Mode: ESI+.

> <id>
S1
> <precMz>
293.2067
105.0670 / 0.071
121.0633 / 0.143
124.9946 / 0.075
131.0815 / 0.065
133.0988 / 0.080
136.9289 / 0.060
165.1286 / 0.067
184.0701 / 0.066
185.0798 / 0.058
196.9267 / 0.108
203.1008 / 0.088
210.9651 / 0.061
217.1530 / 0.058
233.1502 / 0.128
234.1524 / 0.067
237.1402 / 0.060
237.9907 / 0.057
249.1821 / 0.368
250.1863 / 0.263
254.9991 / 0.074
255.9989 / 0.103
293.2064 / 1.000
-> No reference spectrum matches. Formula: undetermined. Observed at 344 s.

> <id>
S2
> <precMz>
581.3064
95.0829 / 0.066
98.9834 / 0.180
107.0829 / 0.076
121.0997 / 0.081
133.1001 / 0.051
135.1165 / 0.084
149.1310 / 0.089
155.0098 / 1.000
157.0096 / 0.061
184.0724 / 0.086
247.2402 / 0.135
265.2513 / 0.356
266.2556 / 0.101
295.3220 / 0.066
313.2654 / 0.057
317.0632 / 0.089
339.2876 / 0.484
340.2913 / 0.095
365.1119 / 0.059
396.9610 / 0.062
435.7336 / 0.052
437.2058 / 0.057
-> Probably LPI 18:1, C27H51O12P, as [M+H-H2O]+. This scan alone may not settle the call. (p = 0.71). Observed at 349 s.

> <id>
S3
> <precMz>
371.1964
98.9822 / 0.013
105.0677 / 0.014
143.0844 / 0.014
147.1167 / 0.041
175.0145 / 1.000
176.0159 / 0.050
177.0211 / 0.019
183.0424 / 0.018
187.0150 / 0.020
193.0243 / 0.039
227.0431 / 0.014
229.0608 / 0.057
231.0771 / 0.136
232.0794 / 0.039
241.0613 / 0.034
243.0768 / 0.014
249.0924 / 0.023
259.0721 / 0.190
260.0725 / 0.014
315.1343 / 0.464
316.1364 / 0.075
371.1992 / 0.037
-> Likely formula C19H31O5P ([M+H]+, ion C19H32O5P+). (p = 0.75). Observed at 349 s.
Possible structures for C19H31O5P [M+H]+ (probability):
CC1(CO)COP(=O)(Oc2ccc(C(C)(C)C)cc2C(C)(C)C)OC1 (in silico): 0.15
none of these: 0.85

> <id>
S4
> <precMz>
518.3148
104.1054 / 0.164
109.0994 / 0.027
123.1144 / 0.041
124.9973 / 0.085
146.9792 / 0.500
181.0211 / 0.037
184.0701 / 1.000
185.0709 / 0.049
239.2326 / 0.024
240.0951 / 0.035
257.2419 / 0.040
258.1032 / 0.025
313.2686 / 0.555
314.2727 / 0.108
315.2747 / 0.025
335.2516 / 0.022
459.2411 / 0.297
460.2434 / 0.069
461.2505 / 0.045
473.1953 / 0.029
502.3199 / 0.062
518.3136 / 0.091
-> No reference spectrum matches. Formula: undetermined. Mass differences fit C3H9N to 459.2411. Fragments with one fitting formula: 104.1054 C5H14NO+. Observed at 344 s.

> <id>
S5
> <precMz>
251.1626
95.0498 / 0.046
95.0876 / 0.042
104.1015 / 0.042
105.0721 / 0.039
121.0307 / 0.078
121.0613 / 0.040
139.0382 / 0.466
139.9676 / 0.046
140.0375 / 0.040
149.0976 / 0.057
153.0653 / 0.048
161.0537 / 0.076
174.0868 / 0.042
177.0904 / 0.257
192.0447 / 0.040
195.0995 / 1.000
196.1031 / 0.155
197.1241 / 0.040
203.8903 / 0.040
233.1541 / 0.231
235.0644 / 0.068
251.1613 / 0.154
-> Likely formula C15H22O3 ([M+H]+, ion C15H23O3+). This scan alone may not settle the call. (p = 0.74). Observed at 304 s.
Possible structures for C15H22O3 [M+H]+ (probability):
butyl 4-butoxybenzoate, CCCCOC(=O)c1ccc(OCCCC)cc1: 0.13
none of these: 0.87

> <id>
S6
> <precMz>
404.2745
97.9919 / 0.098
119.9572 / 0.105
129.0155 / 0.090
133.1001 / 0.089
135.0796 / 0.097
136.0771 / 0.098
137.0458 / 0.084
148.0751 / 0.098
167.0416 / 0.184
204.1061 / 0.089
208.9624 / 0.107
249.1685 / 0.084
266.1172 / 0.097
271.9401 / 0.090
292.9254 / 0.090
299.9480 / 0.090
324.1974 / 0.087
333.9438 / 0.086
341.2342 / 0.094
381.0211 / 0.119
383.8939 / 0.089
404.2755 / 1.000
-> Composition C22H39NNaO4+; not identified further. Another ion of the same compound would help confirm this. Observed at 321 s.

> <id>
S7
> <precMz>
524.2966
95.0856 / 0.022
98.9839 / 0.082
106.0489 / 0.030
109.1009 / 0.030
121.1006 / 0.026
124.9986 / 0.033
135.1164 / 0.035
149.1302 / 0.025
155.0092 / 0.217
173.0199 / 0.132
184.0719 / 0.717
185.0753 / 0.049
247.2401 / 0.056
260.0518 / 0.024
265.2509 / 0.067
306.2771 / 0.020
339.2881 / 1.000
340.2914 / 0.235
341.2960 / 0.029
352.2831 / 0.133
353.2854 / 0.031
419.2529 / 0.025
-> Tentatively the lipid LPS 18:1 (C24H46NO9P, [M+H]+). (p = 0.65). Observed at 359 s.

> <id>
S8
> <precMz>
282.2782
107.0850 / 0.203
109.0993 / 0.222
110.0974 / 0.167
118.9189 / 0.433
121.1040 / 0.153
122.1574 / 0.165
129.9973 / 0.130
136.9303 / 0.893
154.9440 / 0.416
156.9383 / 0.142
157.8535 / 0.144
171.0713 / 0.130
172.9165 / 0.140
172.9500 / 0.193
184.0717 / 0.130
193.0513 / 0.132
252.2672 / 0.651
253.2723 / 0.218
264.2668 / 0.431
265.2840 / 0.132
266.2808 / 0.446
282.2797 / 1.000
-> Composition C18H36NO+; not identified further. Some main peaks are unassigned, so the spectrum may be mixed. Observed at 334 s.

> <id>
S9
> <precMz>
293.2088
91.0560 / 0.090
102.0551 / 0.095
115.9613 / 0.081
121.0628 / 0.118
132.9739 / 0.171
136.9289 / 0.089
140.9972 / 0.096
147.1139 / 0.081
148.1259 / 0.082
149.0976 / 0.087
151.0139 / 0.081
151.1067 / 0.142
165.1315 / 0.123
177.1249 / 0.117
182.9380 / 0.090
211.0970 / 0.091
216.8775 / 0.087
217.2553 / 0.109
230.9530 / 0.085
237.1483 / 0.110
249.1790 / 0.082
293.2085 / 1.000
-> Ion formula probably C18H29O3+. This scan alone may not settle the call. Observed at 323 s.

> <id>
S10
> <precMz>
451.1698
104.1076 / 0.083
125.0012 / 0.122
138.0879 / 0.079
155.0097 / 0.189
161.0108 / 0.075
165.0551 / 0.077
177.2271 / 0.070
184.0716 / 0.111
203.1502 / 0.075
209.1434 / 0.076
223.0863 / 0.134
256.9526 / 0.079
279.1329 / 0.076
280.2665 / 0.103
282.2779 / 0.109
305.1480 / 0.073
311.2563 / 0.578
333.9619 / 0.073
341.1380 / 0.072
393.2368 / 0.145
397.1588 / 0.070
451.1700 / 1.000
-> Ion formula probably C24H28NaO7+. Another ion of the same compound would help confirm this. Observed at 325 s.

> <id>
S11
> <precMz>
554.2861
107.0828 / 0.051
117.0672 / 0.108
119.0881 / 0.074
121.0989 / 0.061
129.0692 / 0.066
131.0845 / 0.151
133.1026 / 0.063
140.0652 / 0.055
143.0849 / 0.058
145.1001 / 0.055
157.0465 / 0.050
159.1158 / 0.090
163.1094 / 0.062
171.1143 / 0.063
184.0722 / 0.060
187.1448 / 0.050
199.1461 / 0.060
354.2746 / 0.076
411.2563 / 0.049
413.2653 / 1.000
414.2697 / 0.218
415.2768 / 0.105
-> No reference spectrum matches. Formula: undetermined. Mass differences fit C2H8NO4P to 413.2653. Fragments with one fitting formula: 159.1158 C12H15+, 145.1001 C11H13+, 143.0849 C11H11+, 131.0845 C10H11+, 129.0692 C10H9+. Observed at 363 s.

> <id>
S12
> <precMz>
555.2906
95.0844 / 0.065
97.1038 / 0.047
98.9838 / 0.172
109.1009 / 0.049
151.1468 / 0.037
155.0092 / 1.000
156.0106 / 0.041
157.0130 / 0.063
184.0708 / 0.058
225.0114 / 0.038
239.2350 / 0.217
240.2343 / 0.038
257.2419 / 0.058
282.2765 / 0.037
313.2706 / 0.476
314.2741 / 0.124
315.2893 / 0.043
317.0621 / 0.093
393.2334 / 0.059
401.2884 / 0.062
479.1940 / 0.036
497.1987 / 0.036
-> Tentatively the lipid LPI 16:0 (C25H49O12P, [M+H-H2O]+). (p = 0.51). Observed at 330 s.

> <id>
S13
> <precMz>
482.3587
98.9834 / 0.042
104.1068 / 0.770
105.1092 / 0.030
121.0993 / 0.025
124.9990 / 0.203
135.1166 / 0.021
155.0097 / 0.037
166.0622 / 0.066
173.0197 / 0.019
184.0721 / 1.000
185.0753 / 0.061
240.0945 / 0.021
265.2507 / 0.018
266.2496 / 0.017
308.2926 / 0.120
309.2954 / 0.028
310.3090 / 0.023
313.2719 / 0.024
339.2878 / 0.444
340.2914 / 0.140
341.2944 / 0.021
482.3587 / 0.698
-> Probably LPC O-16:0, C24H52NO6P, as [M+H]+. (p = 0.78). Observed at 364 s.

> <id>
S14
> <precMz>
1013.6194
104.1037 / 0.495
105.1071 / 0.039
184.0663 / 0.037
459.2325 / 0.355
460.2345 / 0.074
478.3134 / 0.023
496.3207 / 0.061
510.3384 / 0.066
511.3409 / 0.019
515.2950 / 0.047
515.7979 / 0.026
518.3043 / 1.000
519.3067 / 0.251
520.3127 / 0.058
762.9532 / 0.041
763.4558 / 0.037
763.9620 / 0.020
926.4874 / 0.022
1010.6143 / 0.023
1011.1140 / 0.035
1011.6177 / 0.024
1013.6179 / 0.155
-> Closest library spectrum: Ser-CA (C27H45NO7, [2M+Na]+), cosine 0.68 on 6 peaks; too weak to name it. Formula: undetermined. Observed at 355 s.

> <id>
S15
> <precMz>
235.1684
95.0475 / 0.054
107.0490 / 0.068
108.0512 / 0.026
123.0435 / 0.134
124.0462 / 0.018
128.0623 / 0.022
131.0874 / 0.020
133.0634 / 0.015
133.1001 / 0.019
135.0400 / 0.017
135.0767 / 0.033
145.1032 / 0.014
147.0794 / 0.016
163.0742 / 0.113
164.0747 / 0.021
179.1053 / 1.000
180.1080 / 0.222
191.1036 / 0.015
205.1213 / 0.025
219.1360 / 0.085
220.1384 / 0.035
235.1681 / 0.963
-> [M+H]+ of C15H22O2, probably 3,5-Ditert-butyl-4-hydroxybenzaldehyde, CC(C)(C)c1cc(C=O)cc(C(C)(C)C)c1O. (p = 0.87). Observed at 364 s.
Possible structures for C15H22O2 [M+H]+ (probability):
3,5-Ditert-butyl-4-hydroxybenzaldehyde, CC(C)(C)c1cc(C=O)cc(C(C)(C)C)c1O: 0.87
3,5-Di-tert-butylsalicylaldehyde, CC(C)(C)c1cc(C=O)c(O)c(C(C)(C)C)c1: 0.05
none of these: 0.08

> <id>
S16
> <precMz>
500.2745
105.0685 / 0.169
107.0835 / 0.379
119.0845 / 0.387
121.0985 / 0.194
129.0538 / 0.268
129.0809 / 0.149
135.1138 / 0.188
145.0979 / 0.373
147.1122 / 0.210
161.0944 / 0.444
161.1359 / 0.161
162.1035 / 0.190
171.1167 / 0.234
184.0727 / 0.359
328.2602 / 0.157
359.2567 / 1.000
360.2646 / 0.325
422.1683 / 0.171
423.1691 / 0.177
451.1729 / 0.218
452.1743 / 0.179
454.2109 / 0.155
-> Ion formula probably C25H43NO7P+. Observed at 308 s.

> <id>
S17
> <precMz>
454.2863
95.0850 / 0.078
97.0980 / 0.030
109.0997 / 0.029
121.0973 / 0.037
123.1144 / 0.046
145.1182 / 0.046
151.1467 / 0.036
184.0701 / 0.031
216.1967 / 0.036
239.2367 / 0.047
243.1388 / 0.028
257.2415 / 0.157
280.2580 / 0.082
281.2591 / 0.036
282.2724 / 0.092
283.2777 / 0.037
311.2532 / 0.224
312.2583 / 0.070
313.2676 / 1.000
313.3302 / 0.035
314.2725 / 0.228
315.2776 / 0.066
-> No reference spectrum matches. Formula: undetermined. Mass differences fit C2H8NO4P to 313.2676. Fragments with one fitting formula: 95.0850 C7H11+. Observed at 343 s.

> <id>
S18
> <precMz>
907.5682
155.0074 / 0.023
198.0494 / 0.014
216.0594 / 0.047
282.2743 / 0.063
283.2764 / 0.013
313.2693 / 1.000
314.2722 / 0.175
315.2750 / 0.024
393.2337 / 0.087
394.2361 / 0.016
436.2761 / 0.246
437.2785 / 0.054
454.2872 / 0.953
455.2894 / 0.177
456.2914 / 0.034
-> Composition C42H89N2O14P2+; not identified further. Observed at 352 s.

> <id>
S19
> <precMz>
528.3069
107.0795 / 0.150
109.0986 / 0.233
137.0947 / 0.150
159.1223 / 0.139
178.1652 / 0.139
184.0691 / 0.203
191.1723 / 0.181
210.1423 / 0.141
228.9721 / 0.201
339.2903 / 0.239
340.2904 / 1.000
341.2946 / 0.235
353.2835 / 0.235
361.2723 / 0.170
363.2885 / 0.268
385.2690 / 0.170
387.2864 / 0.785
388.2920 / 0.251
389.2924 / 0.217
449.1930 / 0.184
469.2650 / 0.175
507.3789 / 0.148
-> Ion formula probably C27H47NO7P+. Observed at 349 s.

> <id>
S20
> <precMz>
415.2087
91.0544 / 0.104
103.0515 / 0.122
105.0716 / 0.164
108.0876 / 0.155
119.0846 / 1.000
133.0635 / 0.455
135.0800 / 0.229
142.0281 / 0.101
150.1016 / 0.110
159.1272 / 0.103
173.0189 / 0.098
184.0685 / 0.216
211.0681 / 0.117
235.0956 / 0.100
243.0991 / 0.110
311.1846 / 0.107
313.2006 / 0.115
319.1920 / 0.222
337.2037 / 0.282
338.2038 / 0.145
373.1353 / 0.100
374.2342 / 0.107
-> Composition C24H31O6+; not identified further. This scan alone may not settle the call. (p = 0.91). Observed at 318 s.
Possible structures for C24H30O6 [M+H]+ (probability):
Dimethyldibenzylidene sorbitol, Cc1ccc(C2OC3COC(c4ccc(C)c(C)c4)OC3C(C(O)CO)O2)cc1C: 0.08
CCc1ccc(C2OC3COC(c4ccc(CC)cc4)OC3C(C(O)CO)O2)cc1: 0.05
none of these: 0.87

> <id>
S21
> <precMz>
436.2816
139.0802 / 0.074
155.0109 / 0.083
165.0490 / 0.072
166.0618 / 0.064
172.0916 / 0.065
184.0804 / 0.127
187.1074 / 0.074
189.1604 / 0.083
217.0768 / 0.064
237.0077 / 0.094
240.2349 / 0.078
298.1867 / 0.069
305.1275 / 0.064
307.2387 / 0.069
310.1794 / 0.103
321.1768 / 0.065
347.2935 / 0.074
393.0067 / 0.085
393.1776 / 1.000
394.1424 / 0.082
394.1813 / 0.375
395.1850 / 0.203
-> Ion formula probably C21H43NO6P+. This scan alone may not settle the call. Some main peaks are unassigned, so the spectrum may be mixed. Observed at 350 s.

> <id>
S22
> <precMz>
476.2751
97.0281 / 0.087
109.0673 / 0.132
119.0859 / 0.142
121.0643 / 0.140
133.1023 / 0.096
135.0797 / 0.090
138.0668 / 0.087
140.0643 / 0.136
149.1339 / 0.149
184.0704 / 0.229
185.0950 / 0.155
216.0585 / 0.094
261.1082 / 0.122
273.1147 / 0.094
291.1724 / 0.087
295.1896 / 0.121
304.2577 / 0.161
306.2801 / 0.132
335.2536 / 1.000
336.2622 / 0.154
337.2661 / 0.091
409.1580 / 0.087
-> Ion formula probably C23H43NO7P+. This scan alone may not settle the call. Observed at 310 s.

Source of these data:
Sample origin: Homo sapiens
Instrument: maXis
Material: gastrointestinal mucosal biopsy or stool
Method: organic extract, maXis
Study: Human dataset
